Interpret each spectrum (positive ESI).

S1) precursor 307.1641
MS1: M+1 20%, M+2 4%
43.037 | 14; 56.050 | 12 <C3H6N+>; 58.065 | 63 <C3H8N+>; 61.046 | 13; 98.096 | 14 <C6H12N+>; 129.054 | 17 <C6H9O3+>; 154.067 | 13; 175.069 | 13; 261.160 | 26; 307.164 | 100 <C16H23N2O4+ precursor>
Tentative composition C16H23N2O4+. Confidence 0.57. RT = 5.5 min Collision energy 20.

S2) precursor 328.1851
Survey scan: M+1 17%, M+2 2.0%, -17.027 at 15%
41.038 | 7 <C3H5+>; 44.050 | 13 <C2H6N+>; 55.017 | 9 <C3H3O+>; 57.071 | 17 <C4H9+>; 95.059 | 28 <C5H7N2+>; 112.086 | 23 <C5H10N3+>; 136.039 | 8 <C7H6NO2+>; 178.133 | 21 <C10H16N3+>; 196.144 | 100 <C10H18N3O+>; 197.148 | 14
C15H26N3O5+; most likely C15H25N3O5 as [M+H]+. No structure assigned. Confidence 0.75. RT = 5.5 min Collision energy 20.

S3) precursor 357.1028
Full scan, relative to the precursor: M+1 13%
43.018 | 6 <C2H3O+>; 55.029 | 6 <C2H3N2+>; 124.050 | 56 <C5H6N3O+>; 163.095 | 6; 180.064 | 9; 180.101 | 12 <C10H14NO2+>; 181.072 | 100 <C7H9N4O2+>; 182.076 | 6; 223.082 | 10 <C9H11N4O3+>; 247.080 | 7 <C10H15O7+>
C13H17N4O8+; most likely C13H16N4O8 as [M+H]+. No structure assigned. Confidence 0.77. RT = 5.5 min Collision energy 20.

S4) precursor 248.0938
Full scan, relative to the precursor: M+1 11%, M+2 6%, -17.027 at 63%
44.049 | 31 <C2H6N+>; 74.024 | 20 <C2H4NO2+>; 79.055 | 22; 107.048 | 100 <C7H7O+>; 125.059 | 18 <C7H9O2+>; 135.044 | 58 <C8H7O2+>; 153.055 | 36 <C8H9O3+ loss of C2H9NOS>; 154.059 | 19; 171.064 | 24 <C8H11O4+ loss of C2H7NS>; 231.069 | 30
Tentative composition C10H18NO4S+. This ion alone may not settle the call. Confidence 0.78. RT = 5.5 min Collision energy 20.

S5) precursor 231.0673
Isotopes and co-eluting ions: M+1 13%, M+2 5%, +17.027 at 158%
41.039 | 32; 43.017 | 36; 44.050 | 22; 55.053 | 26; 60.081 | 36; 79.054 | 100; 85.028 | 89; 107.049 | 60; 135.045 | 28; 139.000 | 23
By mass alone: 107.049 C7H7O+, 85.028 C4H5O2+, 79.054 C6H7+, 43.017 C2H3O+. Commonly read as 85.028 (the acylcarnitine marker), though other structures fit. RT = 5.5 min Collision energy 20.

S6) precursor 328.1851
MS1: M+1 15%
44.050 | 6 <C2H6N+>; 57.069 | 9 <C4H9+>; 61.028 | 4 <C2H5O2+>; 68.049 | 4 <C4H6N+>; 95.059 | 28 <C5H7N2+>; 112.086 | 17 <C5H10N3+>; 178.132 | 5 <C10H16N3+>; 196.144 | 100 <C10H18N3O+>; 197.147 | 12; 328.189 | 4 <C15H26N3O5+ precursor>
C15H26N3O5+; most likely C15H25N3O5 as [M+H]+. No structure assigned. Confidence 0.79. RT = 5.5 min Collision energy 20.

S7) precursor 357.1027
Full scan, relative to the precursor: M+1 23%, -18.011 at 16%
124.050 | 37 <C5H6N3O+>; 138.066 | 11 <C6H8N3O+>; 162.065 | 7 <C8H8N3O+>; 162.091 | 6 <C10H12NO+>; 180.102 | 8 <C10H14NO2+>; 181.071 | 100 <C7H9N4O2+>; 182.075 | 10; 223.083 | 12 <C11H13NO4+•>; 247.081 | 8; 339.093 | 6 <C13H15N4O7+ loss of H2O>
C13H17N4O8+; most likely C13H16N4O8 as [M+H]+. No structure assigned. Confidence 0.79. RT = 5.5 min Collision energy 20.

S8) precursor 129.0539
43.018 | 100 <C2H3O+ loss of C4H6O2>; 51.022 | 32 <C4H3+ loss of C2H6O3>; 55.017 | 28 <C3H3O+ loss of C3H6O2>; 70.037 | 32
C6H9O3+; most likely C6H8O3 as [M+H]+. No structure assigned. Confidence 0.85. RT = 5.5 min Collision energy 20.
Candidates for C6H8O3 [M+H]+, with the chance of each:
  13% 2-hydroxy-3-methoxycyclopent-2-en-1-one, COC1=C(O)C(=O)CC1
  87% not listed

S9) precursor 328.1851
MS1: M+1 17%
43.018 | 4 <C2H3O+>; 44.049 | 6 <C2H6N+>; 57.070 | 5 <C4H9+>; 95.060 | 21 <C5H7N2+>; 112.087 | 13 <C5H10N3+>; 178.133 | 8 <C10H16N3+>; 196.144 | 100 <C10H18N3O+>; 197.148 | 13; 328.185 | 11 <C15H26N3O5+ precursor>
C15H26N3O5+; most likely C15H25N3O5 as [M+H]+. No structure assigned. Confidence 0.81. RT = 5.5 min Collision energy 20.

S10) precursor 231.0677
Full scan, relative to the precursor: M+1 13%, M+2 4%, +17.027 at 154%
41.038 | 24 <C3H5+>; 43.017 | 28 <C2H3O+>; 43.054 | 32 <C3H7+>; 51.025 | 28; 53.038 | 30 <C4H5+>; 55.053 | 47 <C4H7+>; 79.054 | 100 <C6H7+>; 83.049 | 52 <C5H7O+>; 85.028 | 66 <C4H5O2+>; 107.049 | 68 <C7H7O+>
Tentative composition C10H15O4S+. Confidence 0.56. RT = 5.5 min Collision energy 20.

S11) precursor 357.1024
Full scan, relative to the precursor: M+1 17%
44.050 | 5; 124.050 | 33 <C5H6N3O+>; 138.065 | 8 <C6H8N3O+>; 163.063 | 8; 166.060 | 6 <C7H8N3O2+>; 180.101 | 14 <C10H14NO2+>; 181.071 | 100 <C7H9N4O2+>; 182.073 | 5; 223.081 | 15; 247.081 | 7
C13H17N4O8+; most likely C13H16N4O8 as [M+H]+. No structure assigned. Confidence 0.79. RT = 5.5 min Collision energy 20.

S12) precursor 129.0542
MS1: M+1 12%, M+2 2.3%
43.021 | 35; 54.033 | 27; 55.053 | 100 <C4H7+ loss of C2H2O3>; 56.943 | 20; 83.048 | 33 <C5H7O+ loss of CH2O2>; 103.053 | 28
Tentative composition C6H9O3+. Confidence 0.58. RT = 5.5 min Collision energy 20.
Candidates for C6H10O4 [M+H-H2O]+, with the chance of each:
  26% adipic acid, O=C(O)CCCCC(=O)O
  74% not listed

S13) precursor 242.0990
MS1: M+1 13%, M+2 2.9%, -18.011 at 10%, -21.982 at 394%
43.017 | 61 <C2H3O+>; 43.042 | 66; 44.049 | 96 <C2H6N+>; 45.033 | 65 <C2H5O+>; 53.039 | 54 <C4H5+>; 55.052 | 100; 56.048 | 53; 62.060 | 79 <C2H8NO+>; 152.071 | 54; 161.106 | 55
C9H17NNaO5+; most likely C9H17NO5 as [M+Na]+. No structure assigned. This ion alone may not settle the call. Confidence 0.93. RT = 5.5 min Collision energy 20.

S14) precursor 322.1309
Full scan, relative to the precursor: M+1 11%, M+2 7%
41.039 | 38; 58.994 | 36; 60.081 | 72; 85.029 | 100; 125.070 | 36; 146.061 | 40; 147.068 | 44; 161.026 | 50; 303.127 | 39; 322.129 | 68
By mass alone: 125.070 C6H9N2O+, 60.081 C3H10N+, 41.039 C3H5+. RT = 5.5 min Collision energy 20.

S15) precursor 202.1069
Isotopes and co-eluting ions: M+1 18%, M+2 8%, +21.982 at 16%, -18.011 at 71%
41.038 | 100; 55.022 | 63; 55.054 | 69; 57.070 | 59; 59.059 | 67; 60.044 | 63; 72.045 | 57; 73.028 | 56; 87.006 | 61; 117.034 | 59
Tentative composition C9H16NO4+. RT = 5.5 min Collision energy 20.

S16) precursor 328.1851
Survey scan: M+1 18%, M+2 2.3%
95.059 | 7 <C5H7N2+>; 112.086 | 20 <C5H10N3+>; 138.055 | 4 <C7H8NO2+>; 178.134 | 11 <C10H16N3+>; 196.144 | 100 <C10H18N3O+>; 197.148 | 5; 328.185 | 7 <C15H26N3O5+ precursor>
C15H26N3O5+; most likely C15H25N3O5 as [M+H]+. No structure assigned. Confidence 0.81. RT = 5.5 min Collision energy 20.

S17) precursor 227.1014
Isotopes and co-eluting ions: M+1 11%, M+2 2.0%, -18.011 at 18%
41.038 | 55 <C3H5+>; 42.034 | 22 <C2H4N+>; 43.018 | 32 <C2H3O+>; 44.049 | 45 <C2H6N+>; 53.040 | 25; 56.049 | 90 <C3H6N+>; 70.065 | 100 <C4H8N+>; 84.045 | 21 <C4H6NO+>; 87.043 | 28 <C4H7O2+>; 140.069 | 22 <C7H10NO2+ loss of C3H5NO2>
Tentative composition C10H15N2O4+. Likely class: Carboxylic acids and derivatives. Confidence 0.74. RT = 5.5 min Collision energy 20.

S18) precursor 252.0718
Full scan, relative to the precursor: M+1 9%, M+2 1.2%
43.018 | 49 <C2H3O+>; 53.002 | 25 <C3HO+>; 53.039 | 25 <C4H5+>; 67.054 | 50 <C5H7+>; 136.059 | 43; 162.077 | 100 <C7H8N5+ loss of C2H2O4>; 206.068 | 25; 234.061 | 31 <C9H8N5O3+ loss of H2O>; 234.111 | 30; 252.071 | 45 <C9H10N5O4+ precursor>
Tentative composition C9H10N5O4+. Confidence 0.79. RT = 5.5 min Collision energy 20.
Candidates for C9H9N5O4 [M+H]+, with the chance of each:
  38% 2-(9H-purin-6-ylamino)butanedioic acid, O=C(O)CC(Nc1ncnc2[nH]cnc12)C(=O)O
  3% 2-(6-aminopurin-9-yl)butanedioic acid, Nc1ncnc2c1ncn2C(CC(=O)O)C(=O)O
  59% not listed

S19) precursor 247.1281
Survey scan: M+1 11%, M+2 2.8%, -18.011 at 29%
41.039 | 46 <C3H5+>; 43.017 | 37 <C2H3O+>; 44.049 | 100 <C2H6N+>; 53.039 | 38 <C4H5+>; 55.054 | 69 <C4H7+>; 70.029 | 38 <C3H4NO+>; 74.023 | 54 <C2H4NO2+>; 79.054 | 32 <C6H7+>; 86.096 | 53 <C5H12N+>; 107.049 | 75 <C7H7O+>
C10H19N2O5+; most likely C10H18N2O5 as [M+H]+. No structure assigned. This scan alone may not settle the call. Confidence 0.93. RT = 5.5 min Collision energy 20.
Candidates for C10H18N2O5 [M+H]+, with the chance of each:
  32% beta-Aspartylleucine, CC(C)CC(NC(=O)CC(N)C(=O)O)C(=O)O
  68% not listed

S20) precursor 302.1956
41.038 | 38 <C3H5+>; 44.050 | 57 <C2H6N+>; 55.054 | 77 <C4H7+>; 57.033 | 30 <C3H5O+>; 60.080 | 100 <C3H10N+>; 85.028 | 95 <C4H5O2+>; 95.084 | 29 <C7H11+>; 141.054 | 31 <C7H9O3+>; 201.120 | 37; 302.195 | 94 <C15H28NO5+ precursor>
Ion formula C15H28NO5+; adduct and structure open. This scan alone may not settle the call. Confidence 0.94. The spectrum may be mixed. RT = 5.5 min Collision energy 20.

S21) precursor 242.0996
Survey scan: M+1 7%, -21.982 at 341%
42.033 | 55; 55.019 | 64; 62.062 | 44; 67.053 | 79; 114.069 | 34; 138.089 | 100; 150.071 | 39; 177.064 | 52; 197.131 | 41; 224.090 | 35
Tentative composition C9H17NNaO5+. This ion alone may not settle the call. RT = 5.5 min Collision energy 20.

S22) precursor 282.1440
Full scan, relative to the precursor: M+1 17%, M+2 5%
42.034 | 25 <C2H4N+>; 56.049 | 21 <C3H6N+>; 84.080 | 55 <C5H10N+>; 86.096 | 22 <C5H12N+>; 107.048 | 23 <C7H7O+>; 107.059 | 24 <C6H7N2+>; 121.040 | 30 <C6H5N2O+>; 204.113 | 30; 250.118 | 100 <C12H16N3O3+ loss of CH4O>; 268.129 | 27 <C12H18N3O4+ loss of CH2>
Tentative composition C13H20N3O4+. Confidence 0.66. RT = 5.5 min Collision energy 20.

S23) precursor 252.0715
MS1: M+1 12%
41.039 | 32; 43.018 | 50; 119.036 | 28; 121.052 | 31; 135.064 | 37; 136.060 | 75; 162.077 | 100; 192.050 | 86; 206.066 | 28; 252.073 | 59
C9H10N5O4+; most likely C9H9N5O4 as [M+H]+. No structure assigned. RT = 5.5 min Collision energy 20.

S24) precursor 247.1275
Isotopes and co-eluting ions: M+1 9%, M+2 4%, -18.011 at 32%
41.038 | 33 <C3H5+>; 43.018 | 71 <C2H3O+>; 44.049 | 100 <C2H6N+>; 69.069 | 40 <C5H9+>; 70.029 | 44 <C3H4NO+>; 70.065 | 44 <C4H8N+>; 74.023 | 76 <C2H4NO2+>; 79.054 | 28 <C6H7+>; 86.096 | 31 <C5H12N+>; 201.122 | 33 <C9H17N2O3+ loss of CH2O2>
Tentative composition C10H19N2O5+. Confidence 0.81. RT = 5.5 min Collision energy 20.

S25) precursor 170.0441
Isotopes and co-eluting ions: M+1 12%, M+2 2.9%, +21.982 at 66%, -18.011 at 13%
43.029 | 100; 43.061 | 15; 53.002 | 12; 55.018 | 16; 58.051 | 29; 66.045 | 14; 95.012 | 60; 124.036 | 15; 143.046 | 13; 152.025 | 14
Tentative composition C7H8NO4+. Some main peaks are unassigned, so the spectrum may be mixed. RT = 5.5 min Collision energy 20.

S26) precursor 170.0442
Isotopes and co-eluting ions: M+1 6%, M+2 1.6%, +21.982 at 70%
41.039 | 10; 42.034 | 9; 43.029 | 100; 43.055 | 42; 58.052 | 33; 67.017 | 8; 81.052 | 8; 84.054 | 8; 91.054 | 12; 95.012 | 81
Ion formula C7H8NO4+; adduct and structure open. This scan alone may not settle the call. RT = 5.5 min Collision energy 20.

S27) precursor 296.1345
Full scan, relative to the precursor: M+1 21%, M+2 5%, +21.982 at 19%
41.039 | 9 <C3H5+>; 57.034 | 8 <C3H5O+>; 57.044 | 10 <C2H5N2+>; 59.049 | 8 <C3H7O+>; 69.034 | 8 <C4H5O+>; 133.050 | 9 <C6H5N4+>; 136.060 | 8 <C4H10NO4+>; 150.077 | 100 <C6H8N5+>; 151.079 | 8; 169.135 | 7
C12H18N5O4+; most likely C12H17N5O4 as [M+H]+. No structure assigned. This scan alone may not settle the call. Confidence 0.90. RT = 5.5 min Collision energy 20.

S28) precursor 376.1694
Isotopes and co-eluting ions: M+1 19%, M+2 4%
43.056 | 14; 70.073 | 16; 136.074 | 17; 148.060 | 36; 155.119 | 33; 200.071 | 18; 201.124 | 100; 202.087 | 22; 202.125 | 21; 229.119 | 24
Tentative composition C15H26N3O8+. This scan alone may not settle the call. RT = 5.5 min Collision energy 20.

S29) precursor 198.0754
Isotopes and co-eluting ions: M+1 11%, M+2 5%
41.039 | 13 <C3H5+>; 42.034 | 14 <C2H4N+>; 43.019 | 14 <C2H3O+>; 43.054 | 13 <C3H7+>; 55.018 | 100 <C3H3O+>; 56.021 | 12; 57.045 | 17; 70.029 | 14 <C3H4NO+>; 117.069 | 13; 165.040 | 13 <C8H7NO3+•>
Tentative composition C9H12NO4+. Confidence 0.69. RT = 5.5 min Collision energy 20.

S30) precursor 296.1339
43.017 | 7 <C2H3O+>; 55.017 | 8 <C3H3O+>; 57.033 | 12 <C3H5O+>; 69.033 | 6 <C4H5O+>; 123.065 | 5 <C4H11O4+>; 149.106 | 5; 150.077 | 100 <C6H8N5+>; 151.037 | 6; 278.149 | 4
C12H18N5O4+; most likely C12H17N5O4 as [M+H]+. No structure assigned. Confidence 0.81. RT = 5.6 min Collision energy 20.
Candidates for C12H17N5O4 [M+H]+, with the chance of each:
  37% N(6),2'-O-dimethyladenosine, CNc1ncnc2c1ncn2C1OC(CO)C(O)C1OC
  7% COC1C(O)C(CO)OC1n1cnc2c(=N)n(C)cnc21
  56% not listed

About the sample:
Organism or sample type: Homo sapiens
MS platform: Bruker TIMS tof MS
Extract: FASP residue (concentrate)
Material: urine
Sample: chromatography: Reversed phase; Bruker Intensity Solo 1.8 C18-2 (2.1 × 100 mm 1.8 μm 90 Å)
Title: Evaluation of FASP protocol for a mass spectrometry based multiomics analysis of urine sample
